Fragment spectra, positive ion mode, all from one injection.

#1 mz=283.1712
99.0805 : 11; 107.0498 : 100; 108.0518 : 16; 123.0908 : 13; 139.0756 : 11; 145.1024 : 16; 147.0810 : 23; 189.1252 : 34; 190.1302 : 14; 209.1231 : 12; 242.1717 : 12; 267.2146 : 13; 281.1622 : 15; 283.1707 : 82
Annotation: Ion formula C19H23O2+; adduct and structure open. A better scan would help confirm this. Confidence 0.95. RT = 4.4 min.
Peak assignments: m/z 99.0805 C6H11O+; m/z 107.0498 C7H7O+; m/z 139.0756 C8H11O2+; m/z 145.1024 C11H13+; m/z 147.0810 C10H11O+; m/z 189.1252 C13H17O+ (loss of C6H6O); m/z 283.1707 precursor

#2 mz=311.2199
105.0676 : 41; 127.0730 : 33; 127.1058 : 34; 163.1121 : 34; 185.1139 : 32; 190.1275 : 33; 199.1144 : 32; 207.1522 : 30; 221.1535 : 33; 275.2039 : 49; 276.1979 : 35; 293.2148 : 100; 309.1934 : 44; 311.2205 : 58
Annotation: Ion formula probably C18H31O4+. A better scan would help confirm this. Much of the strong signal is not assigned to this ion. RT = 4.4 min

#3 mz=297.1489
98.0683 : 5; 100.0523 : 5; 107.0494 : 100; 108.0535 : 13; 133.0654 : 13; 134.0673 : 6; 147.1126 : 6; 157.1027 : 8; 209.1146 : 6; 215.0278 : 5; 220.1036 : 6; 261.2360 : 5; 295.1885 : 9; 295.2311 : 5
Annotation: Likely formula C19H20O3 ([M+H]+, ion C19H21O3+). Confidence 0.86. RT = 4.4 min.
Candidates for C19H20O3 [M+H]+, with the chance of each: Platyphyllenone, O=C(C=CCCc1ccc(O)cc1)CCc1ccc(O)cc1 0.21; something else 0.79
Peak assignments: m/z 107.0494 C7H7O+; m/z 133.0654 C9H9O+; m/z 157.1027 C12H13+

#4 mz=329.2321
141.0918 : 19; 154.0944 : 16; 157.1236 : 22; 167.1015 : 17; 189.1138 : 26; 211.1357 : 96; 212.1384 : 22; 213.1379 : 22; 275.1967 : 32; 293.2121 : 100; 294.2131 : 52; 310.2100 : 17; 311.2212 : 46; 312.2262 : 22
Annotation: Ion formula probably C18H33O5+. Much of the strong signal is not assigned to this ion. RT = 4.4 min

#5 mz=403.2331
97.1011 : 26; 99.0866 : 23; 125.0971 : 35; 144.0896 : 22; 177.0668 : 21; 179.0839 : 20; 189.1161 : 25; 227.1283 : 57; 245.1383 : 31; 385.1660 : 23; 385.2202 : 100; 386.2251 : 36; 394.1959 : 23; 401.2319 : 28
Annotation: Neutral losses: H2O to 385.2202. Low-mass fragments fit 97.1011 C7H13+. RT = 4.4 min

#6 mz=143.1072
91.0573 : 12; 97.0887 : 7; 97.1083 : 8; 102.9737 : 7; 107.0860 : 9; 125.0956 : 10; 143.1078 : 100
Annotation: Likely formula C8H14O2 ([M+H]+, ion C8H15O2+). RT = 4.4 min

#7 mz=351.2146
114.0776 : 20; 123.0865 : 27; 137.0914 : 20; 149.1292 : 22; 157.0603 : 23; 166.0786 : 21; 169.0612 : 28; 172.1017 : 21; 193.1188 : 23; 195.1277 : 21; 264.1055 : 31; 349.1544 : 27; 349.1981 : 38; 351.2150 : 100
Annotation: Ion formula probably C20H31O5+. A better scan would help confirm this. Much of the strong signal is not assigned to this ion. RT = 4.4 min

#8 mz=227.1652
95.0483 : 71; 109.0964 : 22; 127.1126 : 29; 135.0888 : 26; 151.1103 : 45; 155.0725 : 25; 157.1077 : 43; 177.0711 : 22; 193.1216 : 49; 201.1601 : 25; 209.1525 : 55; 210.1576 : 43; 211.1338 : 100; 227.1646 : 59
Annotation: Ion formula probably C13H23O3+. Confidence 0.58. RT = 4.4 min.
Peak assignments: m/z 95.0483 C6H7O+; m/z 127.1126 C8H15O+; m/z 151.1103 C10H15O+ (loss of C3H8O2); m/z 193.1216 C12H17O2+ (loss of CH6O); m/z 209.1525 C13H21O2+ (loss of H2O); m/z 211.1338 C12H19O3+ (loss of CH4); m/z 227.1646 precursor

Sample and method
MS platform: maXis
Method: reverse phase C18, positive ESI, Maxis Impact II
Run type: blank
Study: Lululemon clothes study
MassIVE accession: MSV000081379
